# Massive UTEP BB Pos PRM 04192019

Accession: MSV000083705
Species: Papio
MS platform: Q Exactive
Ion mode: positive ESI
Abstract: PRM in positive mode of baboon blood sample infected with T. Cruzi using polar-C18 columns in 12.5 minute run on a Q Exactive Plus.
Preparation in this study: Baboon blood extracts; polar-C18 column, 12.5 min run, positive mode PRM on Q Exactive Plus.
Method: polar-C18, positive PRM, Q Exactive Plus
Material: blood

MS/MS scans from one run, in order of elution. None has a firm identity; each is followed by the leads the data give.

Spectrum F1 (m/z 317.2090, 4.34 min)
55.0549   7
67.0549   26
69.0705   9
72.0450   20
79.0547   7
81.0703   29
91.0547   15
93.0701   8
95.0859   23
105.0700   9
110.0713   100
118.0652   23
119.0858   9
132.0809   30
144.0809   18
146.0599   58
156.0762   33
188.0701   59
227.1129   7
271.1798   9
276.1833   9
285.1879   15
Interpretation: Best ion formula, uncertain: C20H29O3+. A better scan would help confirm this. Much of the strong signal is not assigned to this ion.

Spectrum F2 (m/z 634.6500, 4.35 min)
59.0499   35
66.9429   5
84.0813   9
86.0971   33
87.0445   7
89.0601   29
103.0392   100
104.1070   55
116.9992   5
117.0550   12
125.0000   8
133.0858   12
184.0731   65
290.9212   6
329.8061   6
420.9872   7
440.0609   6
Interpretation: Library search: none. No formula scored well. By mass alone: 117.0550 C5H9O3+, 104.1070 C5H14NO+, 103.0392 C4H7O3+, 89.0601 C4H9O2+, 87.0445 C4H7O2+, 86.0971 C5H12N+, 84.0813 C5H10N+, 59.0499 C3H7O+.

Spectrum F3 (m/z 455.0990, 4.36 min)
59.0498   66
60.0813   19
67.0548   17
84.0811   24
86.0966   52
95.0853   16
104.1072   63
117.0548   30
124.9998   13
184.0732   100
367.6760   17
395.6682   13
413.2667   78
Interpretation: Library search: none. No formula scored well. By mass alone: 117.0548 C5H9O3+, 104.1072 C5H14NO+, 86.0966 C5H12N+, 84.0811 C5H10N+, 67.0548 C5H7+, 60.0813 C3H10N+, 59.0498 C3H7O+.

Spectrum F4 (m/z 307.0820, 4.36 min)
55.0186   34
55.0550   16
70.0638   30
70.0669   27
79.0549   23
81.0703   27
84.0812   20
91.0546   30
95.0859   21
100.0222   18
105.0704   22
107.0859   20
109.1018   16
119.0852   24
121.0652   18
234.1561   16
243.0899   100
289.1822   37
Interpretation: Best ion formula, uncertain: C16H11N4O3+. A better scan would help confirm this.

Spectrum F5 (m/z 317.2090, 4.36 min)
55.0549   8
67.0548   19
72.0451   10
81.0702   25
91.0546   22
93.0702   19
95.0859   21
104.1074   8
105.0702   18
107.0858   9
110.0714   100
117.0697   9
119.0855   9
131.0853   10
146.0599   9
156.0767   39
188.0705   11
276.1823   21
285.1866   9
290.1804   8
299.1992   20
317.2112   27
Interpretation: Best ion formula, uncertain: C20H29O3+.
Peak assignments: 55.0549: C4H7+; 67.0548: C5H7+; 81.0702: C6H9+; 91.0546: C7H7+; 93.0702: C7H9+; 95.0859: C7H11+; 105.0702: C8H9+; 107.0858: C8H11+; 117.0697: C9H9+; 119.0855: C9H11+; 131.0853: C10H11+; 285.1866: C19H25O2+; 299.1992: C20H27O2+; 317.2112: precursor

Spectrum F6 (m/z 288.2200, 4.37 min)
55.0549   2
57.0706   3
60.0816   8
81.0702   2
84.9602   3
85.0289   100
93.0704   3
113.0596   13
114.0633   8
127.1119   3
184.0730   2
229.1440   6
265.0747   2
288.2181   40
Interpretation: Best ion formula, uncertain: C15H30NO4+.
Peak assignments: 60.0816: C3H10N+; 85.0289: C4H5O2+; 113.0596: C6H9O2+; 229.1440: C12H21O4+; 288.2181: precursor

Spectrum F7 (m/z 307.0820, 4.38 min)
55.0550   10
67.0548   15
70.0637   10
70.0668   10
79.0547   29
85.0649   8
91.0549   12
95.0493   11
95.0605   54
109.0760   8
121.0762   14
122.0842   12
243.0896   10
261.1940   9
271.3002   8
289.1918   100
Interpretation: Best ion formula, uncertain: C16H11N4O3+. A better scan would help confirm this.

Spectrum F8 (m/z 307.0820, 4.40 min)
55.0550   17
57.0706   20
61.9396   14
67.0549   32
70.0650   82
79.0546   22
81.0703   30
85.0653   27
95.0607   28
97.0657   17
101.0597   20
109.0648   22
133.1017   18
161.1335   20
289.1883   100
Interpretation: Best ion formula, uncertain: C16H11N4O3+. A better scan would help confirm this.

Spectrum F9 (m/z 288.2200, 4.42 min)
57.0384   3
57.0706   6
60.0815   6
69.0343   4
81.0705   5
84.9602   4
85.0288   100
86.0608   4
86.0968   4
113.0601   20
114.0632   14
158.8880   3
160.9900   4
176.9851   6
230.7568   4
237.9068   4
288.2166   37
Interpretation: Best ion formula, uncertain: C15H30NO4+.
Peak assignments: 57.0706: C4H9+; 60.0815: C3H10N+; 69.0343: C4H5O+; 81.0705: C6H9+; 85.0288: C4H5O2+; 86.0968: C5H12N+; 113.0601: C6H9O2+; 288.2166: precursor

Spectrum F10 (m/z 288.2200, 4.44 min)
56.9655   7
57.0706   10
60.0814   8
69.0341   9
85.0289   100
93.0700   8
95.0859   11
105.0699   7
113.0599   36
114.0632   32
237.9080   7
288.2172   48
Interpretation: Best ion formula, uncertain: C15H30NO4+.
Peak assignments: 57.0706: C4H9+; 60.0814: C3H10N+; 69.0341: C4H5O+; 85.0289: C4H5O2+; 93.0700: C7H9+; 95.0859: C7H11+; 105.0699: C8H9+; 113.0599: C6H9O2+; 288.2172: precursor

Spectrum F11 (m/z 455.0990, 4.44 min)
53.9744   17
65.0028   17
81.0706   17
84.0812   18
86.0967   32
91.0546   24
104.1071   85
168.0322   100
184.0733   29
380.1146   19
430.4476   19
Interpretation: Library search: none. No formula scored well. By mass alone: 104.1071 C5H14NO+, 91.0546 C7H7+, 86.0967 C5H12N+, 84.0812 C5H10N+, 81.0706 C6H9+.

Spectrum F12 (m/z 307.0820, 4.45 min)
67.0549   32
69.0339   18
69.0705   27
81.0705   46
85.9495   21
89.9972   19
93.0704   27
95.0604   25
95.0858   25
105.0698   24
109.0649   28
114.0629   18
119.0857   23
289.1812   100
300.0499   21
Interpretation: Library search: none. No formula scored well. By mass alone: 119.0857 C9H11+, 95.0858 C7H11+, 93.0704 C7H9+, 81.0705 C6H9+, 69.0705 C5H9+, 67.0549 C5H7+.

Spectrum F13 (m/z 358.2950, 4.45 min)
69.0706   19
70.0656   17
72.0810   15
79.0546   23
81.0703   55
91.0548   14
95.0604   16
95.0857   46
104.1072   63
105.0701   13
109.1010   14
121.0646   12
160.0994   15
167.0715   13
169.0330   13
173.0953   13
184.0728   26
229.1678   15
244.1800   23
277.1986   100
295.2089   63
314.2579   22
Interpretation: Best ion formula, uncertain: C20H40NO4+.
Peak assignments: 69.0706: C5H9+; 79.0546: C6H7+; 81.0703: C6H9+; 91.0548: C7H7+; 95.0857: C7H11+; 105.0701: C8H9+; 109.1010: C8H13+; 121.0646: C8H9O+; 167.0715: C9H11O3+; 173.0953: C12H13O+

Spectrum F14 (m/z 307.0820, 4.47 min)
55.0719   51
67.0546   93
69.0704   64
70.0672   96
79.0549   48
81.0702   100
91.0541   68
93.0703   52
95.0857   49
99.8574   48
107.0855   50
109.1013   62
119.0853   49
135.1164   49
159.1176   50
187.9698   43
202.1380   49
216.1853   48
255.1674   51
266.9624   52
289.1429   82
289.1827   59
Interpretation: Best ion formula, uncertain: C16H11N4O3+. This spectrum alone may not be enough to confirm it.

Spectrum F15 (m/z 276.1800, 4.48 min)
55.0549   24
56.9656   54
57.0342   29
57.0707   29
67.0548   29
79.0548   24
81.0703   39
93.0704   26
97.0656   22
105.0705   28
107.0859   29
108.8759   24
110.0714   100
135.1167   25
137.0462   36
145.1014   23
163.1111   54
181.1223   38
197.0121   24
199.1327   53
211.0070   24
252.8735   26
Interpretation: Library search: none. No formula scored well. By mass alone: 145.1014 C11H13+, 107.0859 C8H11+, 105.0705 C8H9+, 93.0704 C7H9+, 81.0703 C6H9+, 79.0548 C6H7+, 67.0548 C5H7+, 57.0707 C4H9+, 57.0342 C3H5O+, 55.0549 C4H7+.
